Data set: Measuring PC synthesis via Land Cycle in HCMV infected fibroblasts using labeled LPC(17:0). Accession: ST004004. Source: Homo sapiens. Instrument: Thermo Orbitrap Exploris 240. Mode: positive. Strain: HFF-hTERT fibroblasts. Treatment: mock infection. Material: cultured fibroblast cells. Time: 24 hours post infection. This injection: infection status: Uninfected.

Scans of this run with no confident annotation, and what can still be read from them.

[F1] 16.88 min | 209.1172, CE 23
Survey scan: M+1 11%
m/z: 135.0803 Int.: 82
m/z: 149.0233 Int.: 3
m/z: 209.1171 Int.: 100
Likely formula C12H16O3 ([M+H]+, ion C12H17O3+).
Assigned peaks: m/z 135.0803 C9H11O+ (C3H6O2 lost); m/z 209.1171 precursor

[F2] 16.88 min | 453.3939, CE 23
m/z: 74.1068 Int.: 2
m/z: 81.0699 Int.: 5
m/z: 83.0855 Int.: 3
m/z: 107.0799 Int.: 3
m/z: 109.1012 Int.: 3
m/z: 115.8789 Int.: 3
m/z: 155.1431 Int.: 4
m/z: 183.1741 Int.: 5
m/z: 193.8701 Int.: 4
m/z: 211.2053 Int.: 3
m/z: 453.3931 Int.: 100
Best ion formula, uncertain: C28H53O4+. The spectrum may be mixed.
Chance of each structure for C28H52O4 [M+H]+: (3-undecanoyloxycyclohexyl) undecanoate, CCCCCCCCCCC(=O)OC1CCCC(OC(=O)CCCCCCCCCC)C1: 0.12; something else: 0.88
Assigned peaks: m/z 81.0699 C6H9+; m/z 83.0855 C6H11+; m/z 109.1012 C8H13+; m/z 155.1431 C10H19O+; m/z 183.1741 C12H23O+; m/z 211.2053 C14H27O+; m/z 453.3931 precursor

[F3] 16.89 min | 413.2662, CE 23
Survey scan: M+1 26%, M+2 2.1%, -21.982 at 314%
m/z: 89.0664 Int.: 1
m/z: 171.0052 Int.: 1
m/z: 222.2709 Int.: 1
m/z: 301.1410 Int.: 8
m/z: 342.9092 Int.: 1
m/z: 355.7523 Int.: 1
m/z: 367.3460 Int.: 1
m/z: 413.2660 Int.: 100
[M+Na]+ of C24H38O4; a weak lead is Dioctyl Phthalate, CCCCCCCCOC(=O)c1ccccc1C(=O)OCCCCCCCC or something close to it. Class: Benzene and substituted derivatives.
Chance of each structure for C24H38O4 [M+Na]+: Dioctyl Phthalate, CCCCCCCCOC(=O)c1ccccc1C(=O)OCCCCCCCC: 0.52; Diisooctyl phthalate, CC(C)CCCCCOC(=O)c1ccccc1C(=O)OCCCCCC(C)C: 0.07; CCCCCCC(C)OC(=O)c1ccccc1C(=O)OC(C)CCCCCC: 0.03; something else: 0.38
Assigned peaks: m/z 301.1410 C16H22NaO4+; m/z 413.2660 precursor

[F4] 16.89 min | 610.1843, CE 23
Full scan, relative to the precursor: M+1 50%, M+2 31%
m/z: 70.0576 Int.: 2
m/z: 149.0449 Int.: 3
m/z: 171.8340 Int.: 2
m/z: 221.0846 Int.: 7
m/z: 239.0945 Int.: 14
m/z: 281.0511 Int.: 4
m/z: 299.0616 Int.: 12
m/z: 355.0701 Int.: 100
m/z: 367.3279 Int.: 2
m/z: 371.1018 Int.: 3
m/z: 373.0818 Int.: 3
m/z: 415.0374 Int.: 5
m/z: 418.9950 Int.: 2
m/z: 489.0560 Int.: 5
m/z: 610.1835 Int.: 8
Likely siloxane background ion.

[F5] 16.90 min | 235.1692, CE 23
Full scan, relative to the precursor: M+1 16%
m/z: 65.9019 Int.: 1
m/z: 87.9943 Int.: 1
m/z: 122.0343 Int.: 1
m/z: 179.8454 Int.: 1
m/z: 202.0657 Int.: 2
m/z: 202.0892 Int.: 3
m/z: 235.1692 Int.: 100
The ion is C15H23O2+. This scan alone may not settle the call.

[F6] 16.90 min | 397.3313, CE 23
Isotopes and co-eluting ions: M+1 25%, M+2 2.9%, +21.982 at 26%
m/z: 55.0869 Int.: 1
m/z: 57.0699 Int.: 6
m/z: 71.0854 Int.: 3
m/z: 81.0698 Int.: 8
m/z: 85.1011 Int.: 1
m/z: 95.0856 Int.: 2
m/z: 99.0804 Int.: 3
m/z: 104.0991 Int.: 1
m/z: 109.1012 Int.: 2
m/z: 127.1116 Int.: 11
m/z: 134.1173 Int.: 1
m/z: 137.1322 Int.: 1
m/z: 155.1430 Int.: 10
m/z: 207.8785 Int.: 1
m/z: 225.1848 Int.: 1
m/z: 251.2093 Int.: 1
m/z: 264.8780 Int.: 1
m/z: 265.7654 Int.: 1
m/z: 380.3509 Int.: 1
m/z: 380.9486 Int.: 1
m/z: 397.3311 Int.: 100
The ion is C24H45O4+. Class: Fatty Acyls.
Chance of each structure for C24H46O5 [M+H-H2O]+: [2-(hydroxymethyl)-2-(octanoyloxymethyl)butyl] decanoate, CCCCCCCCCC(=O)OCC(CC)(CO)COC(=O)CCCCCCC: 0.18; something else: 0.82
Assigned peaks: m/z 57.0699 C4H9+; m/z 71.0854 C5H11+; m/z 81.0698 C6H9+; m/z 85.1011 C6H13+; m/z 95.0856 C7H11+; m/z 99.0804 C6H11O+; m/z 109.1012 C8H13+; m/z 127.1116 C8H15O+; m/z 137.1322 C10H17+; m/z 155.1430 C10H19O+; m/z 225.1848 C14H25O2+; m/z 397.3311 precursor

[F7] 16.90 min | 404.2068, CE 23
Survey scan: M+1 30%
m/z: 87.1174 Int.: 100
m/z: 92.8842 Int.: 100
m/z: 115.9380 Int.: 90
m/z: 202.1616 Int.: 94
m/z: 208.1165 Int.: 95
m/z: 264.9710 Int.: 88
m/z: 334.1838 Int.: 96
Best ion formula, uncertain: C22H30NO6+. Some main peaks are unassigned, so the spectrum may be mixed.

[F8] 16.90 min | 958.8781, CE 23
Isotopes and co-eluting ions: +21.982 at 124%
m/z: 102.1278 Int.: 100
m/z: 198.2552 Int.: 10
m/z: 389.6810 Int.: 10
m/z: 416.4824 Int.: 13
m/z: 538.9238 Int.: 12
Best ion formula, uncertain: C61H116NO6+. This scan alone may not settle the call.
